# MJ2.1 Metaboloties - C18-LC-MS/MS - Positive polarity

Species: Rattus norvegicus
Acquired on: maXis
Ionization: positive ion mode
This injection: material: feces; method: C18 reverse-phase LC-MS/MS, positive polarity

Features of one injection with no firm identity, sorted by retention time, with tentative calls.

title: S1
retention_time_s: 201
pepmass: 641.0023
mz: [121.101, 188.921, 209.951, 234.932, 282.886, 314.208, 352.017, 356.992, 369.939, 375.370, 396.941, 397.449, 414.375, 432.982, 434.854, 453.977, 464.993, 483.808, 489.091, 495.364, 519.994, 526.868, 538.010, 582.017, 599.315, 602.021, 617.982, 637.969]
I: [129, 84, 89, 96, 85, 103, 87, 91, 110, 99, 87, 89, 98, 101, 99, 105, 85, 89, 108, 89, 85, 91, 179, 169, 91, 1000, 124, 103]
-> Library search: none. Formula: undetermined. Fragments with one fitting formula: 121.101 C9H13+.

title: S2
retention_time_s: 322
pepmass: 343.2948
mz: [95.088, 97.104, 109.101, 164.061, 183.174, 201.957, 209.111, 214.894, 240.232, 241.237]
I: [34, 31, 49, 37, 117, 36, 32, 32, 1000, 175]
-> Ion formula C19H39N2O3+; adduct and structure open. Likely class: Carboxylic acids and derivatives. A better scan would help confirm this. Estimated probability 0.97.
Annotated peaks: 109.101 C8H13+ | 183.174 C12H23O+ | 240.232 C15H30NO+

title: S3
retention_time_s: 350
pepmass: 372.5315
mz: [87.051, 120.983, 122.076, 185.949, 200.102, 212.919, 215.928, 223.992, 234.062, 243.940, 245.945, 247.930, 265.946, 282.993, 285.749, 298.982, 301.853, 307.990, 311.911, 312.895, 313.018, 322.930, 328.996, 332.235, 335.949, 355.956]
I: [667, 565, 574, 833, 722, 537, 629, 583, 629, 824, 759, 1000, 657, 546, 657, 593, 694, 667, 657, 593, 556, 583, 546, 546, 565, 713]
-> Reads as inorganic or metal-containing ion. Estimated probability 0.65.

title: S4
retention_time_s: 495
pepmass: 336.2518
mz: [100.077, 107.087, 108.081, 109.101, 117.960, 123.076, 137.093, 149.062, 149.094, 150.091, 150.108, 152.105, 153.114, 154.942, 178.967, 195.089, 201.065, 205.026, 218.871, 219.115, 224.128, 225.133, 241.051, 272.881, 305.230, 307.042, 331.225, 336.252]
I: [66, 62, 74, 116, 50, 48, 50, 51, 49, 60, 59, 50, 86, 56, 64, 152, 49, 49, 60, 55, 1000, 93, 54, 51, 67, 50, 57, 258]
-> Ion formula probably C20H34NO3+. Estimated probability 0.84.
Annotated peaks: 100.077 C5H10NO+ | 108.081 C7H10N+ | 109.101 C8H13+ | 150.091 C9H12NO+ | 195.089 C10H13NO3+• | 224.128 C12H18NO3+ | 336.252 C20H34NO3+ (precursor)

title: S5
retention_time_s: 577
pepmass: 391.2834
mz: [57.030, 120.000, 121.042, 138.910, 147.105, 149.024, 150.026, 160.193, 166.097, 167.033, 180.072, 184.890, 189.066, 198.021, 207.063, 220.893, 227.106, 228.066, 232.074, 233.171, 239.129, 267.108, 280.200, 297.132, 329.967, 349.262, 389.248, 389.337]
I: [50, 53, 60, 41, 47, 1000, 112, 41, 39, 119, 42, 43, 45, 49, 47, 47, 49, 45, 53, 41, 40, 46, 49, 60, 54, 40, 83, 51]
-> Likely formula C24H38O4 ([M+H]+, ion C24H39O4+). Likely class: Benzene and substituted derivatives. Estimated probability 0.90.
Annotated peaks: 149.024 C8H5O3+ | 239.129 C13H19O4+

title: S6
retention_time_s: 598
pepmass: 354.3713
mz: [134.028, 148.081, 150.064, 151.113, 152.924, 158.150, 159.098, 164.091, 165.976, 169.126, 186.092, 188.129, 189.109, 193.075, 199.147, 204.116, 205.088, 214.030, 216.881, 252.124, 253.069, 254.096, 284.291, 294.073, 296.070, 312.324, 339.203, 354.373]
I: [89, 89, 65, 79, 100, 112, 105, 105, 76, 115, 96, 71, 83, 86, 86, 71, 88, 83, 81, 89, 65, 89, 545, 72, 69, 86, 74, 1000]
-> Ion formula C23H48NO+; adduct and structure open. A better scan would help confirm this.
